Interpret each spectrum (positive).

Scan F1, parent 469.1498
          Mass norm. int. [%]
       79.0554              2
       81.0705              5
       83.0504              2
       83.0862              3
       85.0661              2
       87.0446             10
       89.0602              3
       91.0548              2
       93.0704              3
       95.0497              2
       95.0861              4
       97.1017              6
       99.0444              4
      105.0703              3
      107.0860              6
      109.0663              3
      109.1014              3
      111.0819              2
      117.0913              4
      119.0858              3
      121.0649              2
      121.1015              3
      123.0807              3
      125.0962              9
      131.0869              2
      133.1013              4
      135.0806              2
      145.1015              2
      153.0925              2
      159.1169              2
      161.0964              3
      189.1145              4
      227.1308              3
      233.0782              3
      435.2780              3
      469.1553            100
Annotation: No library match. Formula: undetermined. By mass alone: 159.1169 C12H15+, 145.1015 C11H13+, 135.0806 C9H11O+, 125.0962 C8H13O+, 123.0807 C8H11O+, 121.1015 C9H13+, 121.0649 C8H9O+, 119.0858 C9H11+, 117.0913 C6H13O2+, 109.1014 C8H13+, 107.0860 C8H11+, 105.0703 C8H9+, 99.0444 C5H7O2+, 97.1017 C7H13+, 95.0861 C7H11+, 95.0497 C6H7O+, 93.0704 C7H9+, 91.0548 C7H7+, 89.0602 C4H9O2+, 87.0446 C4H7O2+, 83.0862 C6H11+, 81.0705 C6H9+. Often a marker: 91.0548 (benzyl or tropylium), 89.0602 (polyethylene glycol unit); isomers are possible. Observed at 4.3 min.

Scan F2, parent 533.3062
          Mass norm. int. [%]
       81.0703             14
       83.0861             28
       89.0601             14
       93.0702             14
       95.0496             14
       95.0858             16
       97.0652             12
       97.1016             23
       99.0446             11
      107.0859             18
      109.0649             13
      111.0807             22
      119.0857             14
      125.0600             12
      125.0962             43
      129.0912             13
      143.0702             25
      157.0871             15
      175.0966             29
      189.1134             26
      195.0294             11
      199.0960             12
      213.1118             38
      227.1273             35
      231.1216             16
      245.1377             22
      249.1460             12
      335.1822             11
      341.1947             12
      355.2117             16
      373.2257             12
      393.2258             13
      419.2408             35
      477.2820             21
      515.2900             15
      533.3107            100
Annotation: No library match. Formula: undetermined. By mass alone: 129.0912 C7H13O2+, 125.0962 C8H13O+, 125.0600 C7H9O2+, 119.0857 C9H11+, 111.0807 C7H11O+, 109.0649 C7H9O+, 107.0859 C8H11+, 99.0446 C5H7O2+, 97.1016 C7H13+, 97.0652 C6H9O+, 95.0858 C7H11+, 95.0496 C6H7O+, 93.0702 C7H9+, 89.0601 C4H9O2+, 83.0861 C6H11+, 81.0703 C6H9+. Often a marker: 89.0601 (polyethylene glycol unit); isomers are possible. Observed at 4.3 min.

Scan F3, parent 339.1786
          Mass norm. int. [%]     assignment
       79.0554              5
       81.0706              9        C6H9+
       83.0862             15       C6H11+
       91.0554              5
       93.0703              9        C7H9+
       95.0497              8       C6H7O+
       95.0861             14       C7H11+
       99.0455              5
       99.0818              6
      101.0966             14      C6H13O+
      105.0339              6       C7H5O+
      105.0713              5
      107.0859             13       C8H11+
      109.0663              9
      109.1014             10       C8H13+
      114.0928              5
      119.0859             10       C9H11+
      121.1015              8       C9H13+
      123.0822              7
      125.0966              6      C8H13O+
      131.0874              5
      133.1011              7
      135.0824              6
      137.0596              6      C8H9O2+
      139.0755             10     C8H11O2+
      140.9949              7
      145.1014              6      C11H13+
      149.0600             14      C9H9O2+
      149.0981              5
      153.0930              6
      159.1187              5
      209.1679              5
      241.0834             14
      305.2160              5
      322.2475              8
      339.1778            100    precursor
Annotation: Likely formula C16H28O6 ([M+Na]+, ion C16H28NaO6+). Another ion of the same compound would help confirm this. Observed at 4.3 min.

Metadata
Source given for the study: environmental samples
Acquired on: Q Exactive
Study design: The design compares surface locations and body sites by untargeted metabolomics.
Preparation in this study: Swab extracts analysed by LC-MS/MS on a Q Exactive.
Run details: area: Driver; material: car surface swab
Title: MS Human habitat Group 3
